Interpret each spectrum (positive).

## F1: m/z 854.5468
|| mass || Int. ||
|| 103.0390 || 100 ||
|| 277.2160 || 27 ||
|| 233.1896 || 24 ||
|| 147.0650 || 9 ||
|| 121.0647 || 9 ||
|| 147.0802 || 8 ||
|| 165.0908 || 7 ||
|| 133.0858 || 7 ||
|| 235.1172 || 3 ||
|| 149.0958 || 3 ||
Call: [M+NH4]+ of C42H76O16; a weak lead is CCCCCCCCc1ccc(OCCOCCOCCOCCOCCOCCOCCOCCOCCOCCOCCOCCOCCOCC(=O)O)cc1 or something close to it. Elutes at 14.8 min.
Candidates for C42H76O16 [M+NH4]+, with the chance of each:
- 30% CCCCCCCCc1ccc(OCCOCCOCCOCCOCCOCCOCCOCCOCCOCCOCCOCCOCCOCC(=O)O)cc1
- 12% CC(C)(C)CC(C)(C)c1ccc(OCCOCCOCCOCCOCCOCCOCCOCCOCCOCCOCCOCCOCCOCC(=O)O)cc1 (in silico)
- 58% other
Assigned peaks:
- 103.0390 C4H7O3+
- 121.0647 C8H9O+
- 133.0858 C6H13O3+
- 147.0650 C6H11O4+
- 147.0802 C10H11O+
- 165.0908 C10H13O2+
- 233.1896 C16H25O+
- 277.2160 C18H29O2+

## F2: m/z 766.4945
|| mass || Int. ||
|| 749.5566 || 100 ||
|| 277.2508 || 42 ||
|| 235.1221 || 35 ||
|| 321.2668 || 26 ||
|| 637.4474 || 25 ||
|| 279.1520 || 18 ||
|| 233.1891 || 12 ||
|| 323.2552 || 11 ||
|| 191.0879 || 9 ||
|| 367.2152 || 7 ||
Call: Composition C38H72NO14+; not identified further. This scan alone may not settle the call. Elutes at 15.2 min.

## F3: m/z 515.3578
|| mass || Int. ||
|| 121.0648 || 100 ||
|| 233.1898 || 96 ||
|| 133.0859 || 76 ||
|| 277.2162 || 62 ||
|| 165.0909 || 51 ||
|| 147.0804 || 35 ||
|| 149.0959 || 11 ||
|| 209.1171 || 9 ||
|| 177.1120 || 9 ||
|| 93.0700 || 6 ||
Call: [M+H]+ of C28H50O8; a weak lead is CC(C)(C)CC(C)(C)c1ccc(OCCOCCOCCOCCOCCOCCOCCO)cc1 or something close to it. Likely class: Benzene and substituted derivatives. Elutes at 14.7 min.
Candidates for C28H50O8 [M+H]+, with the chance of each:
- 39% CC(C)(C)CC(C)(C)c1ccc(OCCOCCOCCOCCOCCOCCOCCO)cc1
- 3% CCCCCCCCc1ccc(OCCOCCOCCOCCOCCOCCOCCO)cc1
- 58% other
Assigned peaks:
- 93.0700 C7H9+
- 121.0648 C8H9O+
- 147.0804 C10H11O+
- 149.0959 C10H13O+
- 165.0909 C10H13O2+
- 209.1171 C12H17O3+
- 233.1898 C16H25O+
- 277.2162 C18H29O2+

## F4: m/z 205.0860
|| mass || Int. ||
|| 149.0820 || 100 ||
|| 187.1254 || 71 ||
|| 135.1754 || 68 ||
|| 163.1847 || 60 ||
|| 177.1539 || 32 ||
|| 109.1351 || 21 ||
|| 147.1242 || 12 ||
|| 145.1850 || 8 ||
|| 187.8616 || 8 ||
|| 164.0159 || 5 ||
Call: Tentative composition C12H13O3+. This scan alone may not settle the call. Some main peaks are unassigned, so the spectrum may be mixed. Elutes at 13.7 min.

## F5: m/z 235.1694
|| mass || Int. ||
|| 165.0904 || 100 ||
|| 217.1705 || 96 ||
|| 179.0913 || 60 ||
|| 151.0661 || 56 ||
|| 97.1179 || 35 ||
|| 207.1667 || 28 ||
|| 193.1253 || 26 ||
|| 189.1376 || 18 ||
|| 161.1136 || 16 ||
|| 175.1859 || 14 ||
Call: Tentative composition C15H23O2+. Some main peaks are unassigned, so the spectrum may be mixed. Elutes at 13.1 min.

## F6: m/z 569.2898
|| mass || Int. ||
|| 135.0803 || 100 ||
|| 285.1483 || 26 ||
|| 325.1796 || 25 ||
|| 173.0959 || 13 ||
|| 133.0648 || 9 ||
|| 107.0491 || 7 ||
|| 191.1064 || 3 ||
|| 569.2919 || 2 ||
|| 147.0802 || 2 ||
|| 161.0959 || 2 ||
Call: [M+H]+ of C36H40O6; a weak lead is CC(C)(c1ccc(O)cc1)c1ccc(OCC(O)COc2ccc(C(C)(C)c3ccc(OCC4CO4)cc3)cc2)cc1 or something close to it. Likely class: Benzene and substituted derivatives. Elutes at 13.4 min.
Candidates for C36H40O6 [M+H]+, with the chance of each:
- 30% CC1(C)c2ccc(cc2)OCC(O)COc2ccc(cc2)C(C)(C)c2ccc(cc2)OCC(O)COc2ccc1cc2
- 25% CC(C)(c1ccc(O)cc1)c1ccc(OCC(O)COc2ccc(C(C)(C)c3ccc(OCC4CO4)cc3)cc2)cc1
- 45% other
Assigned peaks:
- 107.0491 C7H7O+
- 133.0648 C9H9O+
- 135.0803 C9H11O+
- 173.0959 C12H13O+
- 285.1483 C18H21O3+
- 325.1796 C21H25O3+
- 569.2919 C36H41O6+ (precursor)

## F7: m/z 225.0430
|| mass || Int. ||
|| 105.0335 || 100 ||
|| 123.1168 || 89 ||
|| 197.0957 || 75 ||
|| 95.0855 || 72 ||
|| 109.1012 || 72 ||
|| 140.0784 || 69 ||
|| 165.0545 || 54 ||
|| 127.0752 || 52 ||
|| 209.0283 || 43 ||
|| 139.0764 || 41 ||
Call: Not annotated. Elutes at 12.9 min.

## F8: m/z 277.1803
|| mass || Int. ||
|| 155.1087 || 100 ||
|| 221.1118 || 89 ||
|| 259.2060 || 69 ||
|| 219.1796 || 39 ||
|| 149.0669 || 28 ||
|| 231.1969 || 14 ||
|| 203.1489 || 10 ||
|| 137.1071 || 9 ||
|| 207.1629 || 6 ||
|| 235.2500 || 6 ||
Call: Composition C17H25O3+; not identified further. This scan alone may not settle the call. Some main peaks are unassigned, so the spectrum may be mixed. Elutes at 11.9 min.

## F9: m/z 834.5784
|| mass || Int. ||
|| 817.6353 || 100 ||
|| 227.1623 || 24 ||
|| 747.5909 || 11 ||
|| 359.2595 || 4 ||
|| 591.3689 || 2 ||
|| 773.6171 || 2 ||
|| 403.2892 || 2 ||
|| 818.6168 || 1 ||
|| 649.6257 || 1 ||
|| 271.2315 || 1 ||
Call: Tentative composition C40H84NO16+. This scan alone may not settle the call. Some main peaks are unassigned, so the spectrum may be mixed. Elutes at 15.0 min.

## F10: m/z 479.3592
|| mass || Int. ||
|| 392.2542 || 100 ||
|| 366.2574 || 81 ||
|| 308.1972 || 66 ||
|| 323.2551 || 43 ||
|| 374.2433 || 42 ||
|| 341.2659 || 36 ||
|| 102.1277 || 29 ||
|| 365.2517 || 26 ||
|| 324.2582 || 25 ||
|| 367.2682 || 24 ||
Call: By mass alone: 102.1277 C6H16N+. Elutes at 12.4 min.

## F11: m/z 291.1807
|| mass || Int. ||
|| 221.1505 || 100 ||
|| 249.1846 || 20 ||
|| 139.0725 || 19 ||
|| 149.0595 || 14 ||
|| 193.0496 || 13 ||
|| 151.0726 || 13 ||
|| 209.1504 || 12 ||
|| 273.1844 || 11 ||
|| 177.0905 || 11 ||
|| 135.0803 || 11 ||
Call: Candidate ion formulas, none certain: C15H23N4O2+ (score 0.12, explains 70%). Elutes at 12.0 min.

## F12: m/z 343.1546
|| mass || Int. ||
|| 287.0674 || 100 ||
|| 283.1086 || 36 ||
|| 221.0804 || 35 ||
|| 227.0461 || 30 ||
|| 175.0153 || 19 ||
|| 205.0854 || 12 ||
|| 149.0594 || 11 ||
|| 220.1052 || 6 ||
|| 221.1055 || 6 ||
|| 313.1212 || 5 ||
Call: Probably not a sample metabolite as such: calcium adduct ion, CaC14H27N2O5+. Elutes at 12.6 min.

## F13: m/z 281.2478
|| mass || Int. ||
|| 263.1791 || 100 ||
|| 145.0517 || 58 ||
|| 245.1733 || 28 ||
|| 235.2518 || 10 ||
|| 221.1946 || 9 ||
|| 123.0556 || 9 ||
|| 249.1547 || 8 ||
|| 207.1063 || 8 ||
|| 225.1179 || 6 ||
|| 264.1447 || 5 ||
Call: Composition C18H33O2+; not identified further. This scan alone may not settle the call. Some main peaks are unassigned, so the spectrum may be mixed. Elutes at 12.5 min.

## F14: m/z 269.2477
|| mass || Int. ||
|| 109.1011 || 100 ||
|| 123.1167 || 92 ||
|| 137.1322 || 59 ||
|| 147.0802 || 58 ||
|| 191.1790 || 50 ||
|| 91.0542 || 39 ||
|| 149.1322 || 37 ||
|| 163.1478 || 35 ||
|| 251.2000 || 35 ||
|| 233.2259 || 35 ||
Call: Candidate ion formulas, none certain: C17H33O2+ (score 0.80, explains 74%). If C17H33O2+: assigned ions: 233.2259 C17H29+, 191.1790 C14H23+, 137.1322 C10H17+, 123.1167 C9H15+, 109.1011 C8H13+, 91.0542 C7H7+. Mass differences fit 2 H2O to 233.2259. Elutes at 13.8 min.

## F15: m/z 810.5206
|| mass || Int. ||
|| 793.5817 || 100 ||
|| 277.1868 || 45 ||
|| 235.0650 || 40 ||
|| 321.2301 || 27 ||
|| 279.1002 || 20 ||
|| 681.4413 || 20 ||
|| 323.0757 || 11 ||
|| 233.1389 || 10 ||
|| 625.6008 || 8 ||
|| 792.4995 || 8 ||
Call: Composition C40H76NO15+; not identified further. This scan alone may not settle the call. Elutes at 15.0 min.

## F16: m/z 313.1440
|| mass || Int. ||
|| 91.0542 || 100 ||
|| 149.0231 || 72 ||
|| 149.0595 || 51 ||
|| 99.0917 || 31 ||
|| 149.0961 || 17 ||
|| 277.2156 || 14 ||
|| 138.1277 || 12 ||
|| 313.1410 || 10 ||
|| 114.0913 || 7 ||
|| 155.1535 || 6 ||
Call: [M+H]+ of C19H20O4; a weak lead is Benzyl butyl phthalate, CCCCOC(=O)c1ccccc1C(=O)OCc1ccccc1 or something close to it. Likely class: Benzene and substituted derivatives. Elutes at 13.5 min.
Candidates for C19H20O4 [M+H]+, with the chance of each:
- 35% Benzyl butyl phthalate, CCCCOC(=O)c1ccccc1C(=O)OCc1ccccc1
- 65% other
Assigned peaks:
- 91.0542 C7H7+
- 149.0231 C8H5O3+
- 149.0595 C9H9O2+
- 149.0961 C10H13O+
- 313.1410 C19H21O4+ (precursor)

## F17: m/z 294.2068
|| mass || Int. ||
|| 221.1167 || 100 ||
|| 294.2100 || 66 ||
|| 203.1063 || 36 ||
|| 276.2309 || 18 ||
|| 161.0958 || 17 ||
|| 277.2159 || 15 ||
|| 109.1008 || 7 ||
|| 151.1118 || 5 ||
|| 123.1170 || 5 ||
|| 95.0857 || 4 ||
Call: Candidate ion formulas, none certain: C17H28NO3+ (score 0.41, explains 63%). By mass alone: 109.1008 C8H13+. Elutes at 11.9 min.

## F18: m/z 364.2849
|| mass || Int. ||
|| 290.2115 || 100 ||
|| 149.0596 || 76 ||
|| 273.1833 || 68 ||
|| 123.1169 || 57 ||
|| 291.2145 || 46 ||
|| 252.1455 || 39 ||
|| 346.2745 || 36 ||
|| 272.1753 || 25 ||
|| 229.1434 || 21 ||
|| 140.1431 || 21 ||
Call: Composition C22H38NO3+; not identified further. This scan alone may not settle the call. Elutes at 12.0 min.
Assigned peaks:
- 123.1169 C9H15+
- 140.1431 C9H18N+
- 149.0596 C9H9O2+
- 290.2115 C18H28NO2+ (loss of C4H10O)
- 346.2745 C22H36NO2+ (loss of H2O)

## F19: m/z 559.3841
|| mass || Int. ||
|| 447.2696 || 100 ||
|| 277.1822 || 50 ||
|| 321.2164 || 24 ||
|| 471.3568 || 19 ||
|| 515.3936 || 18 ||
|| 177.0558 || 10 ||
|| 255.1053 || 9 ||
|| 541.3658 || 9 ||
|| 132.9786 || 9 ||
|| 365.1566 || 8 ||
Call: Composition C30H55O9+; not identified further. This scan alone may not settle the call. Some main peaks are unassigned, so the spectrum may be mixed. Elutes at 14.5 min.

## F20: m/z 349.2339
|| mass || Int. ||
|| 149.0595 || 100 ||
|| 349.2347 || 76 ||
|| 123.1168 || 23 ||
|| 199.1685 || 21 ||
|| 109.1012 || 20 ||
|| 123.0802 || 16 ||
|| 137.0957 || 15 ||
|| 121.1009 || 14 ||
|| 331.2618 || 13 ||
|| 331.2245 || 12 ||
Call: Candidate ion formulas, none certain: C19H34NaO4+ (score 0.11, explains 92%). Mass differences fit H2O to 331.2245. By mass alone: 123.1168 C9H15+, 121.1009 C9H13+, 109.1012 C8H13+. Elutes at 12.1 min.

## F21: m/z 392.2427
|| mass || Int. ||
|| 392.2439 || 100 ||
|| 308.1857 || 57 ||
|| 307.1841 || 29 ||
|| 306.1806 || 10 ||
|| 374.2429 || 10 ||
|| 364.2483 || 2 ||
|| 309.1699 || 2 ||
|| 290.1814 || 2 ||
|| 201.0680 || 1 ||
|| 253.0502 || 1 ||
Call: Tentative composition C22H34NO5+. This scan alone may not settle the call. Elutes at 13.3 min.
Assigned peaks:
- 306.1806 C18H26O4+•
- 308.1857 C17H26NO4+ (loss of C5H8O)
- 392.2439 C22H34NO5+ (precursor)

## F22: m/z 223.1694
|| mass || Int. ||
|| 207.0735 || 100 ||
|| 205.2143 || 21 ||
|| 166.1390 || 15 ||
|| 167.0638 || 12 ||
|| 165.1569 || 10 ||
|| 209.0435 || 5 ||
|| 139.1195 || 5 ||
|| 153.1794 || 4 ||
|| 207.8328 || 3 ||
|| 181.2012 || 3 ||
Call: Reads as siloxane background ion. This scan alone may not settle the call. Elutes at 12.7 min.

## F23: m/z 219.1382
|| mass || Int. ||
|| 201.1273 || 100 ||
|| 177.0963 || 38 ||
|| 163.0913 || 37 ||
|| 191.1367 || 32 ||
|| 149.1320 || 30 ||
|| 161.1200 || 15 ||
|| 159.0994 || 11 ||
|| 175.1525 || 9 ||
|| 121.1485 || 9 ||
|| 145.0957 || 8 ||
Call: Tentative composition C14H19O2+. Elutes at 12.2 min.

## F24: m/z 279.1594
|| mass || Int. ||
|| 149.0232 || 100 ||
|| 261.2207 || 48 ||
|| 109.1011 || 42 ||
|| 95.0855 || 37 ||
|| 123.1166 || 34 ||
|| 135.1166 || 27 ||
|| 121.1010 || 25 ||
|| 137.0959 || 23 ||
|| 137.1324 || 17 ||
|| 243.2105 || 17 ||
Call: Ion C16H23O4+, likely [M+H]+ of C16H22O4; structure open. Likely class: Benzene and substituted derivatives. Elutes at 13.7 min.
Candidates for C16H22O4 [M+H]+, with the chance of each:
- 20% Dibutyl phthalate, CCCCOC(=O)c1ccccc1C(=O)OCCCC
- 11% Diisobutyl phthalate, CC(C)COC(=O)c1ccccc1C(=O)OCC(C)C
- 6% MEHP, CCCCC(CC)COC(=O)c1ccccc1C(=O)O
- 4% Octyl hydrogen phthalate, CCCCCCCCOC(=O)c1ccccc1C(=O)O
- 59% other
Assigned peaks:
- 95.0855 C7H11+
- 109.1011 C8H13+
- 121.1010 C9H13+
- 123.1166 C9H15+
- 135.1166 C10H15+
- 137.0959 C9H13O+
- 137.1324 C10H17+
- 149.0232 C8H5O3+

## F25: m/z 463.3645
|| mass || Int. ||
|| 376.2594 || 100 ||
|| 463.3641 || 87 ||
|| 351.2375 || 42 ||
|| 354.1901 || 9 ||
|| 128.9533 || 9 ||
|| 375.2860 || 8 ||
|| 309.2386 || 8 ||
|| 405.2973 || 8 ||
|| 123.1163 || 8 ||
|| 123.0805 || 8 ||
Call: Candidate ion formulas, none certain: C26H47N4O3+ (score 0.87, explains 80%). The first would be C26H46N4O3 as [M+H]+. If C26H47N4O3+: assigned ions: 376.2594 C21H34N3O3+, 351.2375 C18H31N4O3+, 123.1163 C9H15+, 123.0805 C8H11O+. Elutes at 11.9 min.

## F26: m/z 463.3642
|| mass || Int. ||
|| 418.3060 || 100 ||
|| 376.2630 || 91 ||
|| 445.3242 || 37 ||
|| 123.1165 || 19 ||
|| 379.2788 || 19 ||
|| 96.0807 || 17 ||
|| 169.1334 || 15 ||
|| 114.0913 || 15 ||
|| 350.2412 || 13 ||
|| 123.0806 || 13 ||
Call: Mass differences fit C2H7N to 418.3060. By mass alone: 123.1165 C9H15+, 96.0807 C6H10N+. Elutes at 13.1 min.

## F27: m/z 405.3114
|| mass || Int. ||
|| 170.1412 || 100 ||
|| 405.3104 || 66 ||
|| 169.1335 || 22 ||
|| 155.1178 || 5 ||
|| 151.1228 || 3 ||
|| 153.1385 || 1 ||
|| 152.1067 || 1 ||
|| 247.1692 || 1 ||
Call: Candidate ion formulas, none certain: C24H41N2O3+ (score 0.78, explains 100%). The first would be C24H40N2O3 as [M+H]+. If C24H41N2O3+: peaks explained: 169.1335 C9H17N2O+, 155.1178 C8H15N2O+. Elutes at 14.5 min.

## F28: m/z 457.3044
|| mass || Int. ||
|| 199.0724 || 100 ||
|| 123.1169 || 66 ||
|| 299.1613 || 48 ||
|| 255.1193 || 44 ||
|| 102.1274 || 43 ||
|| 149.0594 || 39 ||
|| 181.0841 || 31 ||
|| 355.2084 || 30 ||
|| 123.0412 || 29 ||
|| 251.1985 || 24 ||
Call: By mass alone: 123.1169 C9H15+, 102.1274 C6H16N+. Elutes at 15.1 min.

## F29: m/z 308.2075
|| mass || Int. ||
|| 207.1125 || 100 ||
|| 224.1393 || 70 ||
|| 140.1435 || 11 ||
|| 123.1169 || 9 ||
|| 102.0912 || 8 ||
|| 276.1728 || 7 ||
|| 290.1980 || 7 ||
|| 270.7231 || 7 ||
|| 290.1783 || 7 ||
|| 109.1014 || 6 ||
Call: By mass alone: 140.1435 C9H18N+, 123.1169 C9H15+. Elutes at 12.5 min.

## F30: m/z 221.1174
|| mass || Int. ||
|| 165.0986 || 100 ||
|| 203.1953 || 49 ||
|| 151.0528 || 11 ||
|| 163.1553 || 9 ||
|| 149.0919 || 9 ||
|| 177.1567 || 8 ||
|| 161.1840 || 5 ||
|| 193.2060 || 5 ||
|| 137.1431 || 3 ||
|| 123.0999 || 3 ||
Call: Composition C13H17O3+; not identified further. This scan alone may not settle the call. Some main peaks are unassigned, so the spectrum may be mixed. Elutes at 13.1 min.

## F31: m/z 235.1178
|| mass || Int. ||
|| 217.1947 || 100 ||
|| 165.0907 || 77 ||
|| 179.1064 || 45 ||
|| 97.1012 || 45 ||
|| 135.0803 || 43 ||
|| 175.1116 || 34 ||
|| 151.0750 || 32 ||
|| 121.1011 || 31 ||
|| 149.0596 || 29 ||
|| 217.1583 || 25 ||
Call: By mass alone: 97.1012 C7H13+. Elutes at 12.0 min.

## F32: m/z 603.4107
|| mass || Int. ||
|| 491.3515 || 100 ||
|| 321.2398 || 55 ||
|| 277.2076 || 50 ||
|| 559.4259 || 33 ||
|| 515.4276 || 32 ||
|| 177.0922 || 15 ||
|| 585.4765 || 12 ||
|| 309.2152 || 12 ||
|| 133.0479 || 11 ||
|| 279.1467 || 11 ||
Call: Tentative composition C32H59O10+. This scan alone may not settle the call. Some main peaks are unassigned, so the spectrum may be mixed. Elutes at 14.3 min.

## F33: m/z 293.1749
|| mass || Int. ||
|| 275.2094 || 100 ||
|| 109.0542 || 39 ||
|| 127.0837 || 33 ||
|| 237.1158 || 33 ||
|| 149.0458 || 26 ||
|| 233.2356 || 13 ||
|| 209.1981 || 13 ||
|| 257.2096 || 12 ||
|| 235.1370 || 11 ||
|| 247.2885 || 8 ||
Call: Composition C17H25O4+; not identified further. This scan alone may not settle the call. Some main peaks are unassigned, so the spectrum may be mixed. Elutes at 12.9 min.

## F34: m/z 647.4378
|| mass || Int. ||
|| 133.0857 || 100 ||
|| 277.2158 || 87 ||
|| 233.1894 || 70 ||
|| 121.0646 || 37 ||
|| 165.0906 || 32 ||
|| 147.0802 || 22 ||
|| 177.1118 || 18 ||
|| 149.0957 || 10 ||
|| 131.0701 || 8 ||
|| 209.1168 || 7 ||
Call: [M+H]+ of C34H62O11; a weak lead is Oxtoxynol-10, CC(C)(C)CC(C)(C)c1ccc(OCCOCCOCCOCCOCCOCCOCCOCCOCCOCCO)cc1 or something close to it. Elutes at 14.0 min.
Candidates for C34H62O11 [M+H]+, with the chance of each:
- 28% Oxtoxynol-10, CC(C)(C)CC(C)(C)c1ccc(OCCOCCOCCOCCOCCOCCOCCOCCOCCOCCO)cc1
- 10% CCCCCCCCc1ccc(OCCOCCOCCOCCOCCOCCOCCOCCOCCOCCO)cc1
- 4% CC(C)(C)CC(C)(C)c1ccccc1OCCOCCOCCOCCOCCOCCOCCOCCOCCOCCO
- 58% other
Assigned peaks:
- 121.0646 C8H9O+
- 131.0701 C6H11O3+
- 133.0857 C6H13O3+
- 147.0802 C10H11O+
- 149.0957 C10H13O+
- 165.0906 C10H13O2+
- 177.1118 C8H17O4+
- 209.1168 C12H17O3+
- 233.1894 C16H25O+
- 277.2158 C18H29O2+

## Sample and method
Organism or sample type: Homo sapiens
Acquired on: LTQ Orbitrap Velos
Preparation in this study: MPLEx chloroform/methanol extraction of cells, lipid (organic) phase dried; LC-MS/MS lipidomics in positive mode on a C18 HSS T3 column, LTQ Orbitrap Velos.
Time: 36 h
Treatment: mock infection (control)
Method: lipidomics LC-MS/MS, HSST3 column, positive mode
Material: primary lung fibroblasts
Title: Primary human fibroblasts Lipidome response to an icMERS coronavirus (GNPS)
